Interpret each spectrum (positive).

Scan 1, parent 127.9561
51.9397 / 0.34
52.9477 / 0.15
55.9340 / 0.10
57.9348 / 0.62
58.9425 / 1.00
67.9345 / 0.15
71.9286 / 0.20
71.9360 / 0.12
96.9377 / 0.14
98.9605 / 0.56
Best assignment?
Reads as inorganic or metal-containing ion.

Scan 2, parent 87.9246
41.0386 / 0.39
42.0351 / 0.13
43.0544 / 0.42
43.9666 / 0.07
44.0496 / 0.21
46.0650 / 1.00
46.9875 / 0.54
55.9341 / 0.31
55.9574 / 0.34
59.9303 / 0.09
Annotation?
Not annotated.

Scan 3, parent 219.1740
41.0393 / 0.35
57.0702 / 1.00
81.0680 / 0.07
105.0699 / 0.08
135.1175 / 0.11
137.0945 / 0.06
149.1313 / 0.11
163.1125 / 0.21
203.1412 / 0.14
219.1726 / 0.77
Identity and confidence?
Best ion formula, uncertain: C15H23O+. The call may need more than this one scan.
Peak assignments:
  219.1726 C15H23O+ precursor
  149.1313 C11H17+ loss of C4H6O
  135.1175 C10H15+ loss of C5H8O
  105.0699 C8H9+ loss of C7H14O
  57.0702 C4H9+ loss of C11H14O
  41.0393 C3H5+ loss of C12H18O
Ranked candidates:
  C=C1C=C(C(C)(C)C)C(=O)C(C(C)(C)C)=C1 as [M+H]+, p=0.12
  3,5-Di-tert-butyl-4-hydroxybenzyl alcohol, CC(C)(C)c1cc(CO)cc(C(C)(C)C)c1O as [M+H-H2O]+, p=0.08
  3,5-Di-tert-butylbenzaldehyde, CC(C)(C)c1cc(C=O)cc(C(C)(C)C)c1 as [M+H]+, p=0.06
  none of these, p=0.74

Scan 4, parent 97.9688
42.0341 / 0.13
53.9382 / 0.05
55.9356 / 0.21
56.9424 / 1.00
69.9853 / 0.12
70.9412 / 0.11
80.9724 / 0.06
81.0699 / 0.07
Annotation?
Reads as inorganic or metal-containing ion.

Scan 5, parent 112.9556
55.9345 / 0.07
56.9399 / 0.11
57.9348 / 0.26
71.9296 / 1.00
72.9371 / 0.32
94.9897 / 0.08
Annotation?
Reads as inorganic or metal-containing ion.

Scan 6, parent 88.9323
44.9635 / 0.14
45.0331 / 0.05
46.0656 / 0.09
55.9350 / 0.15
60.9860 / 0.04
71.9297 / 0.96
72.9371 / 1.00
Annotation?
Reads as inorganic or metal-containing ion.

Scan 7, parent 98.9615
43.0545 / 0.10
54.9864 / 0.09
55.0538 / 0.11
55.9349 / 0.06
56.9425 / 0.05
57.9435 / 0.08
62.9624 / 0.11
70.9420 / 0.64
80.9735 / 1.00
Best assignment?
Reads as inorganic or metal-containing ion.

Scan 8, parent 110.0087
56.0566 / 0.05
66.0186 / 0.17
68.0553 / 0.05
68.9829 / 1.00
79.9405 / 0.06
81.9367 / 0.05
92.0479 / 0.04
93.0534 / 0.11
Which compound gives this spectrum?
Reads as inorganic or metal-containing ion.

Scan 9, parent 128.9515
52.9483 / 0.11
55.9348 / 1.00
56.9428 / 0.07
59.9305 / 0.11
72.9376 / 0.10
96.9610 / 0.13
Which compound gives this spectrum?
Reads as inorganic or metal-containing ion.

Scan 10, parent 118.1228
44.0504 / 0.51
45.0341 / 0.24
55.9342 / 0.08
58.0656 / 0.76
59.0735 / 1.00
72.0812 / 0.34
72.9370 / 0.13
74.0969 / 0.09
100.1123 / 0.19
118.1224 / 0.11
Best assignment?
Likely N,N-Diethylethanolamine, CCN(CC)CCO (C6H15NO, [M+H]+). Class: Organonitrogen compounds.
Peak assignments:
  118.1224 C6H16NO+ precursor
  100.1123 C6H14N+ loss of H2O
  74.0969 C4H12N+ loss of C2H4O
  72.0812 C4H10N+ loss of C2H6O
  58.0656 C3H8N+ loss of C3H8O
  45.0341 C2H5O+ loss of C4H11N
  44.0504 C2H6N+ loss of C4H10O
Ranked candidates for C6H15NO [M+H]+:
  N,N-Diethylethanolamine, CCN(CC)CCO, p=0.80
  none of these, p=0.20

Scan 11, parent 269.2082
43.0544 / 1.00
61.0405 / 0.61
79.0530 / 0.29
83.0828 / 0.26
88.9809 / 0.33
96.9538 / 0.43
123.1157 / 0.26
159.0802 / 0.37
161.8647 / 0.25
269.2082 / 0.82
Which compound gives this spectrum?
Small ions: 123.1157 C9H15+, 43.0544 C3H7+.

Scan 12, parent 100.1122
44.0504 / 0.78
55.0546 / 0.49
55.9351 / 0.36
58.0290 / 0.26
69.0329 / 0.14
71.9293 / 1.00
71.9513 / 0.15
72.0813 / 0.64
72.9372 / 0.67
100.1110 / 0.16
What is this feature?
Ion C6H14N+, likely [M+H]+ of C6H13N; structure open.

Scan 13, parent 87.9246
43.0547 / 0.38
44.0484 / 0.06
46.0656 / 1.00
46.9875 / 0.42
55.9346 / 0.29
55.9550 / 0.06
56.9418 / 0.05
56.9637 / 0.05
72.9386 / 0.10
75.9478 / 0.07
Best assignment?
No annotation.

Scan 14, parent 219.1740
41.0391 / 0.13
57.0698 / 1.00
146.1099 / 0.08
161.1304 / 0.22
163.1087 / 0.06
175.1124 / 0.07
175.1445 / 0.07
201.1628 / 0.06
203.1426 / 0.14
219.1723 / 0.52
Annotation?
Best ion formula, uncertain: C15H23O+. The call may need more than this one scan.
Peak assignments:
  219.1723 C15H23O+ precursor
  203.1426 C14H19O+ loss of CH4
  201.1628 C15H21+ loss of H2O
  175.1124 C12H15O+ loss of C3H8
  57.0698 C4H9+ loss of C11H14O
  41.0391 C3H5+ loss of C12H18O
Ranked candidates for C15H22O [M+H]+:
  C=C1C=C(C(C)(C)C)C(=O)C(C(C)(C)C)=C1, p=0.13
  3,5-Di-tert-butylbenzaldehyde, CC(C)(C)c1cc(C=O)cc(C(C)(C)C)c1, p=0.04
  none of these, p=0.83

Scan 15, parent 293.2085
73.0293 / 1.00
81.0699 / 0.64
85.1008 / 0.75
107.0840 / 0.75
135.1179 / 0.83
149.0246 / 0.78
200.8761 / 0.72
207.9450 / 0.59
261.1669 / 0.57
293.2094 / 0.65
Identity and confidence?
Small ions: 85.1008 C6H13+, 81.0699 C6H9+, 73.0293 C3H5O2+.

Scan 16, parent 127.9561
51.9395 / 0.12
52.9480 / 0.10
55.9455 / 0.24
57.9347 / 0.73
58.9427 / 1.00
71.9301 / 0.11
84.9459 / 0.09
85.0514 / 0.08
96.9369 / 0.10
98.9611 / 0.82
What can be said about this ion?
Reads as inorganic or metal-containing ion.

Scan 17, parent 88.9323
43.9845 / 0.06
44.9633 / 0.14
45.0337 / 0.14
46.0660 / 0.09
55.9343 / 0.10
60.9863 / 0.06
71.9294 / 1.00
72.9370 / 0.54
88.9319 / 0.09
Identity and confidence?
Reads as inorganic or metal-containing ion.

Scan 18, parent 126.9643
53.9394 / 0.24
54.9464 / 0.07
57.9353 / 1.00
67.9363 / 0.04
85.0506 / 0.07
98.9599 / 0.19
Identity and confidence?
Reads as inorganic or metal-containing ion.

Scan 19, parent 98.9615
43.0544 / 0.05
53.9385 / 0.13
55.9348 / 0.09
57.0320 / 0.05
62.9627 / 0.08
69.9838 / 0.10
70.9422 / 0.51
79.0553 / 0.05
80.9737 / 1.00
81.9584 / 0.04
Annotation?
Reads as inorganic or metal-containing ion.

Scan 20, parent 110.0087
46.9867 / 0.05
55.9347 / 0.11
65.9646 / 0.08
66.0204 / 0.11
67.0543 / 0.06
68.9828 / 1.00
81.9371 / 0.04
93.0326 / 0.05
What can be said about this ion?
Reads as inorganic or metal-containing ion.

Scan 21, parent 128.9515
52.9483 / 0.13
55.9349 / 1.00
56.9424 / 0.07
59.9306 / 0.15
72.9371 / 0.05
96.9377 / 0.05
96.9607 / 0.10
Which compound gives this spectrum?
Reads as inorganic or metal-containing ion.

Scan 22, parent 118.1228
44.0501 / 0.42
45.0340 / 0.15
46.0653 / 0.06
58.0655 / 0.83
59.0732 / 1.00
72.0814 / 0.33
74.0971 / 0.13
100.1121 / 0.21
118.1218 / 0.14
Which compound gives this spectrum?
Likely N,N-Diethylethanolamine, CCN(CC)CCO (C6H15NO, [M+H]+).
Peak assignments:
  118.1218 C6H16NO+ precursor
  100.1121 C6H14N+ loss of H2O
  74.0971 C4H12N+ loss of C2H4O
  72.0814 C4H10N+ loss of C2H6O
  58.0655 C3H8N+ loss of C3H8O
  46.0653 C2H8N+ loss of C4H8O
  45.0340 C2H5O+ loss of C4H11N
  44.0501 C2H6N+ loss of C4H10O
Ranked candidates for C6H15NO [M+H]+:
  N,N-Diethylethanolamine, CCN(CC)CCO, p=0.80
  none of these, p=0.20

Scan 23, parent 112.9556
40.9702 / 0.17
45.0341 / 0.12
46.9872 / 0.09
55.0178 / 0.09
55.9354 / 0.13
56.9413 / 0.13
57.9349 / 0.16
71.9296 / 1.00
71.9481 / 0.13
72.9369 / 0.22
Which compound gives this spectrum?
Reads as inorganic or metal-containing ion.

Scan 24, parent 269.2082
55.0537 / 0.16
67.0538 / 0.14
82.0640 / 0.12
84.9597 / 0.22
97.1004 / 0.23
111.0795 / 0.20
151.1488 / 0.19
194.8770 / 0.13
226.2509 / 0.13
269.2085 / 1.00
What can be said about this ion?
Small ions: 67.0538 C5H7+, 55.0537 C4H7+.

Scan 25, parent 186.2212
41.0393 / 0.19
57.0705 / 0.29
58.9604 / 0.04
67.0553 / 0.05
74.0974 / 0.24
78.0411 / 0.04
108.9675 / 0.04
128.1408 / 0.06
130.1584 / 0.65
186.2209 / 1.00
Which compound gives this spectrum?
Best ion formula, uncertain: C12H28N+. The call may need more than this one scan.
Peak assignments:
  186.2209 C12H28N+ precursor
  130.1584 C8H20N+ loss of C4H8
  57.0705 C4H9+ loss of C8H19N
  41.0393 C3H5+ loss of C9H23N

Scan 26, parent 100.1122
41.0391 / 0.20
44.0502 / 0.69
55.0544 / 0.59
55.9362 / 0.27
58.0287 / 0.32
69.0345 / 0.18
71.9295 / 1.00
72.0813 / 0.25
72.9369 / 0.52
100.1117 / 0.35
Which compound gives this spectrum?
Ion C6H14N+, likely [M+H]+ of C6H13N; structure open.

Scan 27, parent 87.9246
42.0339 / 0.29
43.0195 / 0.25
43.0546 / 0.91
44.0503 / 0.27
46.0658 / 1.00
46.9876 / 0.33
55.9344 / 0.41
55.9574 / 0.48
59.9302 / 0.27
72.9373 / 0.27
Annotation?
Neutral losses: CO to 59.9302.

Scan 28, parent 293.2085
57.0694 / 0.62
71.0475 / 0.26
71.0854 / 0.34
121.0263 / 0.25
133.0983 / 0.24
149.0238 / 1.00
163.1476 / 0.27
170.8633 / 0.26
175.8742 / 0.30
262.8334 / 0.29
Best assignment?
Small ions: 71.0854 C5H11+, 57.0694 C4H9+.

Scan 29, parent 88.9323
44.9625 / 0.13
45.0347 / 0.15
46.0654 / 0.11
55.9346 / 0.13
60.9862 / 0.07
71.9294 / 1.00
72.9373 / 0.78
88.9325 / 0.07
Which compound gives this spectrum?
Reads as inorganic or metal-containing ion.

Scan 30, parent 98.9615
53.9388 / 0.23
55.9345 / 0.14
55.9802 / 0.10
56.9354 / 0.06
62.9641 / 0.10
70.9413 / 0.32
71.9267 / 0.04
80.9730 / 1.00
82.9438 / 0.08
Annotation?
Reads as inorganic or metal-containing ion.

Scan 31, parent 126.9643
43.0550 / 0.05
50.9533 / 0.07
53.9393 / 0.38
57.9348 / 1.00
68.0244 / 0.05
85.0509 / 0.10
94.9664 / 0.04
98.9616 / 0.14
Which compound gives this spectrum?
Reads as inorganic or metal-containing ion.

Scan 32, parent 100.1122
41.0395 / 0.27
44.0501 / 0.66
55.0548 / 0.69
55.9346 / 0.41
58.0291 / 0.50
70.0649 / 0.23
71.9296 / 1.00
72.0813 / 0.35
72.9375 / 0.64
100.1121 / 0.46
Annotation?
Ion C6H14N+, likely [M+H]+ of C6H13N; structure open.

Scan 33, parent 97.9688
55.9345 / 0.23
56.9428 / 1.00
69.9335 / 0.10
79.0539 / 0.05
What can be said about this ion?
Reads as inorganic or metal-containing ion.

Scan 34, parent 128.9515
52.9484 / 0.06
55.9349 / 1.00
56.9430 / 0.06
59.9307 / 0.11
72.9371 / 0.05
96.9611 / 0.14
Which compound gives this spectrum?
Reads as inorganic or metal-containing ion.

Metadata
Organism or sample type: Homo sapiens
Mass spectrometer: 6545 Q-TOF LC/MS
Title: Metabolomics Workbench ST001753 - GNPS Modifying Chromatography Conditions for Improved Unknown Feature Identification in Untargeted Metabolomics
Tags: GNPS
